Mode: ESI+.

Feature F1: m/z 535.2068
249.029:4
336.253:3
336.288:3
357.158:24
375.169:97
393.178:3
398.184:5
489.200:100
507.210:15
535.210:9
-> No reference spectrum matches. Tentative formulas, best first: C27H32N2NaO8+ (score 0.10, explains 81%). tR 5.6 min.

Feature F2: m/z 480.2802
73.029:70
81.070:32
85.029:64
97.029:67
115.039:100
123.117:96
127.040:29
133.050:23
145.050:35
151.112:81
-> Ion formula probably C22H42NO10+. Estimated probability 0.85. tR 5.5 min.

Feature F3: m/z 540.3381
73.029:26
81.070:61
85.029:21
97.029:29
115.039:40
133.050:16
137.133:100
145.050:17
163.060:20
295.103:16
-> Ion formula probably C25H50NO11+. Estimated probability 0.78. tR 6.1 min.

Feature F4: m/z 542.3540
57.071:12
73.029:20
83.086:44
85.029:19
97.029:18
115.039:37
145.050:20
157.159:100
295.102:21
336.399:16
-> Ion formula probably C25H52NO11+. Estimated probability 0.51. tR 6.4 min.
Candidates for C25H48O11 [M+NH4]+, with the chance of each: CCCCCCCCCCCCCOC1OC(CO)C(OC2OC(CO)C(O)C(O)C2O)C(O)C1O, p=34%; CCCCCCCCCCCC(C)OC1OC(CO)C(OC2OC(CO)C(O)C(O)C2O)C(O)C1O, p=4%; none of these, p=62%

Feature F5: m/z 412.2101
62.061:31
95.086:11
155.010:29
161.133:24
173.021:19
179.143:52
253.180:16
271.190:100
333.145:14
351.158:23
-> Likely the lipid PE 12:0 (C17H34NO8P, [M+H]+). Estimated probability 0.76. tR 5.0 min.

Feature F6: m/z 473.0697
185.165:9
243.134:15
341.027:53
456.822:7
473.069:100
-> Ion formula probably C20H18NaO12+. Estimated probability 0.80. tR 4.5 min.

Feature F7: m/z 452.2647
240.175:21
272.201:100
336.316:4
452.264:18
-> Ion formula probably C24H38NO7+. Estimated probability 0.51. tR 5.6 min.

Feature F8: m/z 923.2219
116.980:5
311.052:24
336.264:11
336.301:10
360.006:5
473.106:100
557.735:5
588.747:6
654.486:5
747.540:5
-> Ion formula probably C42H44NaO22+. Estimated probability 0.89. tR 4.1 min.

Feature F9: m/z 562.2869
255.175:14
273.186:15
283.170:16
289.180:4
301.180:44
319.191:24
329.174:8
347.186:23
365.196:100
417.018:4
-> Ion C26H44NO12+, likely [M+NH4]+ of C26H40O12; structure open. Estimated probability 0.87. tR 4.5 min.
Candidates for C26H40O12 [M+NH4]+, with the chance of each: CC1=C(C(C)C)CC2(O)C1(O)C1OC(=O)CC2(COC2OC(CO)C(O)C(O)C2O)C2(O)CCC(C)C12O, p=7%; CC1=C(C(C)COC2OC(CO)C(O)C(O)C2O)CC2(O)C3(C)CC(=O)OC4C(C)CCC3(O)C4(O)C12O, p=3%; none of these, p=90%

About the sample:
Species: Pelargonium
Instrument: Orbitrap Fusion
Study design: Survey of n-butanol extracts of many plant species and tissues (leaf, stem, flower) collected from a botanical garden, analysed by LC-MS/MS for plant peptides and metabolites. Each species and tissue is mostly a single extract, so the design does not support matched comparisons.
Setting: botanical garden, adult live plants
Material: leaf
Study: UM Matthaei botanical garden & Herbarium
